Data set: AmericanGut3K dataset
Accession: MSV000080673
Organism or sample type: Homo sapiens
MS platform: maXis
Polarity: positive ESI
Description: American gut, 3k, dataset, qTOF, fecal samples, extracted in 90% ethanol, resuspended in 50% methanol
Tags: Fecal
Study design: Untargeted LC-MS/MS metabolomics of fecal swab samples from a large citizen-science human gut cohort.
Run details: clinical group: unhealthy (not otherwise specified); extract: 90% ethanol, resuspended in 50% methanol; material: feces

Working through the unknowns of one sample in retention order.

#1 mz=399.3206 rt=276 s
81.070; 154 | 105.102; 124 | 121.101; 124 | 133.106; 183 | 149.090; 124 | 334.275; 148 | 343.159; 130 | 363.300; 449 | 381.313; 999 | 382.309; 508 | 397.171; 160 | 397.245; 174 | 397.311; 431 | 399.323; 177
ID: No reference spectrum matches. No confident formula. Precursor loses 2 H2O to 363.300. Fragments with one fitting formula: 121.101 C9H13+, 105.102 C4H13N2O+, 81.070 C6H9+.

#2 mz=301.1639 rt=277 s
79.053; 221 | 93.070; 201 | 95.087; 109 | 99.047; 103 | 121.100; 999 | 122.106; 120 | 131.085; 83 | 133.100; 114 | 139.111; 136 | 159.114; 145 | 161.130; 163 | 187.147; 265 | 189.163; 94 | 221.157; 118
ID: Best ion formula, uncertain: C15H25O6+.

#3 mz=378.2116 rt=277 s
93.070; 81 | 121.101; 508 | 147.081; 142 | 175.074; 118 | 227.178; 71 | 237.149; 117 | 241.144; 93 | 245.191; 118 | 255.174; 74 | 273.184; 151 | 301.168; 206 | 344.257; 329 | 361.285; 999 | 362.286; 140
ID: Best ion formula, uncertain: C17H32NO8+. This scan alone may not settle the call. Much of the strong signal is not assigned to this ion.

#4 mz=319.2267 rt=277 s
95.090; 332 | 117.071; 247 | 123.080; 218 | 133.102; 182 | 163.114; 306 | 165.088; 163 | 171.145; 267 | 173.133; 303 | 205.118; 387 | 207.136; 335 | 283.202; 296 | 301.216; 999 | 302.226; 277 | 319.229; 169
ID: Composition C20H31O3+; not identified further. Much of the strong signal is not assigned to this ion.

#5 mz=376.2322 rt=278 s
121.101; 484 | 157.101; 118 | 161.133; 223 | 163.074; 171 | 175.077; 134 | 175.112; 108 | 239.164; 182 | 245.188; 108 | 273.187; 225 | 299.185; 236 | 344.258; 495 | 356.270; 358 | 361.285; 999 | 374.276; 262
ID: Composition C18H34NO7+; not identified further. This scan alone may not settle the call. Much of the strong signal is not assigned to this ion.

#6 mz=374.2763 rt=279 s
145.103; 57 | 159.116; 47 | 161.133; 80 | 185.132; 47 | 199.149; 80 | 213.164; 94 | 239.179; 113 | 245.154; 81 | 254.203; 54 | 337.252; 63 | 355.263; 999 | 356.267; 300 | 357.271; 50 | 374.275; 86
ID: Best ion formula, uncertain: C24H37O3+. The selected precursor is its M+1 isotope peak. Estimated probability 0.77.

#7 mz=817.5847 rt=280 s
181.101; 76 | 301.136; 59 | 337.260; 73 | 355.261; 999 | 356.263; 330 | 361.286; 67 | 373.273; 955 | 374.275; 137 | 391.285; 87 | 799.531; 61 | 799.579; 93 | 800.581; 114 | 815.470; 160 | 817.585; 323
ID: Best ion formula, uncertain: C48H81O10+. Estimated probability 0.74.
Peak assignments: 181.101 C14H13+; 355.261 C24H35O2+; 361.286 C27H37+; 373.273 C24H37O3+; 391.285 C24H39O4+; 800.581 C48H80O9+•; 817.585 C48H81O10+ precursor

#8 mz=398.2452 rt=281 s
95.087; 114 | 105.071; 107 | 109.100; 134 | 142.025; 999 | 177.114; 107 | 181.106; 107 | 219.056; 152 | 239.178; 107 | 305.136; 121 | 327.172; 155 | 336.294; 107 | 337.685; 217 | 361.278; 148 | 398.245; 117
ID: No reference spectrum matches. No confident formula. Fragments with one fitting formula: 109.100 C8H13+.

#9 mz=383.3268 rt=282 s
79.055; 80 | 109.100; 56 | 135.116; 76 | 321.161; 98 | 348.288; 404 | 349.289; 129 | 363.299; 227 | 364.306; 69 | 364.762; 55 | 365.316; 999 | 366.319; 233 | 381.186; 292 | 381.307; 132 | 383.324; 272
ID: C22H43N2O3+; most likely C22H42N2O3 as [M+H]+. No structure assigned. Estimated probability 0.73.
Peak assignments: 79.055 C6H7+; 109.100 C8H13+; 135.116 C10H15+; 348.288 C22H38NO2+ loss of H2O + NH3; 365.316 C22H41N2O2+ loss of H2O; 383.324 C22H43N2O3+ precursor

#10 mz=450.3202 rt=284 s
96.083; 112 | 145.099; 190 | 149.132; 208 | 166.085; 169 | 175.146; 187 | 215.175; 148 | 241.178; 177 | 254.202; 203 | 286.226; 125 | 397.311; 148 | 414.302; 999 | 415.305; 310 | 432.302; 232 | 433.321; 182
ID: Composition C26H44NO5+; not identified further.

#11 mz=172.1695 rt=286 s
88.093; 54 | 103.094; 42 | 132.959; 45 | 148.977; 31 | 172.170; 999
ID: Composition C10H22NO+; not identified further.

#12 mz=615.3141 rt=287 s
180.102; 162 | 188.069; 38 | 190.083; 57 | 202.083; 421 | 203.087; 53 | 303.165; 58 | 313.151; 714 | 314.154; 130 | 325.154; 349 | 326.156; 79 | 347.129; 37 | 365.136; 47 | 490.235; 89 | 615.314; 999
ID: Tentatively Urobilinogen, CCC1=C(C)C(Cc2[nH]c(Cc3[nH]c(CC4NC(=O)C(C)=C4CC)c(C)c3CCC(=O)O)c(CCC(=O)O)c2C)NC1=O (C33H44N4O6, [M+Na]+). Estimated probability 0.54.
Peak assignments: 180.102 C10H14NO2+; 188.069 C11H10NO2+; 190.083 C9H13NNaO2+; 303.165 C12H23N4O5+; 615.314 C33H44N4NaO6+ precursor
Ranked candidates for C33H44N4O6 [M+Na]+: Urobilinogen, CCC1=C(C)C(Cc2[nH]c(Cc3[nH]c(CC4NC(=O)C(C)=C4CC)c(C)c3CCC(=O)O)c(CCC(=O)O)c2C)NC1=O, p=54%; CCC1=C(C)C(Cc2[nH]c(Cc3[nH]c(CC4NC(=O)C(CC)=C4C)c(C)c3CCC(=O)O)c(CCC(=O)O)c2C)NC1=O, p=16%; none of these, p=30%

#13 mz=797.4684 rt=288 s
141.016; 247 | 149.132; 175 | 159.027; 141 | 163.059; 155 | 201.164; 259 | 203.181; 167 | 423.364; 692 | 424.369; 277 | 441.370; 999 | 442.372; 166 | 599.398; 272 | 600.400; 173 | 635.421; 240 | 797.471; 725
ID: Composition C42H69O14+; not identified further. This scan alone may not settle the call. Estimated probability 0.96.
Peak assignments: 149.132 C11H17+; 159.027 C6H7O5+; 163.059 C6H11O5+; 201.164 C15H21+; 441.370 C30H49O2+; 599.398 C29H59O12+; 600.400 C36H56O7+•; 797.471 C42H69O14+ precursor
Ranked candidates for C42H68O14 [M+H]+: Soyasaponin III, CC1(C)CC(O)C2(C)CCC3(C)C(=CCC4C5(C)CCC(OC6OC(C(=O)O)C(O)C(O)C6OC6OC(CO)C(O)C(O)C6O)C(C)(CO)C5CCC43C)C2C1, p=20%; CC1(C)CC2C3=CCC4C5(C)CCC(OC6OC(C(=O)O)C(O)C(O)C6OC6OC(CO)C(O)C(O)C6O)C(C)(CO)C5CCC4(C)C3(C)CCC2(C)CC1O, p=8%; CC1(C)CCC2(CO)C(O)CC3(C)C(=CCC4C5(C)CCC(OC6OC(C(=O)O)C(O)C(OC7OC(CO)C(O)C(O)C7O)C6O)C(C)(C)C5CCC43C)C2C1, p=3%; none of these, p=69%

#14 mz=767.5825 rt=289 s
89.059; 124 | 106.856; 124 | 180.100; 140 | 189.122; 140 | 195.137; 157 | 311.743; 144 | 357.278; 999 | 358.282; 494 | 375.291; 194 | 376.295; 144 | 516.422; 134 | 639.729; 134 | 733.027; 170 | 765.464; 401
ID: [M+H]+ of C48H78O7; a weak lead is CC(CCC(=O)O)C1CCC2C3C(O)CC4CC(OC(=O)CCC(C)C5CCC6C7CCC8CC(O)CCC8(C)C7CC(O)C56C)CCC4(C)C3CCC12C or something close to it.

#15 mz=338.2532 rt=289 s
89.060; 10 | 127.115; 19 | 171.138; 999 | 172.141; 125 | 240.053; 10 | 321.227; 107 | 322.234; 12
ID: Likely 2-[2-[2-(2-hydroxyethoxy)ethoxy]ethoxy]ethyl octanoate, CCCCCCCC(=O)OCCOCCOCCOCCO (C16H32O6, [M+NH4]+). Estimated probability 0.70.
Peak assignments: 171.138 C10H19O2+; 321.227 C16H33O6+ loss of NH3
Ranked candidates for C16H32O6 [M+NH4]+: 2-[2-[2-(2-hydroxyethoxy)ethoxy]ethoxy]ethyl octanoate, CCCCCCCC(=O)OCCOCCOCCOCCO, p=70%; CCCCC(CC)C(=O)OCCOCCOCCOCCO, p=4%; none of these, p=26%
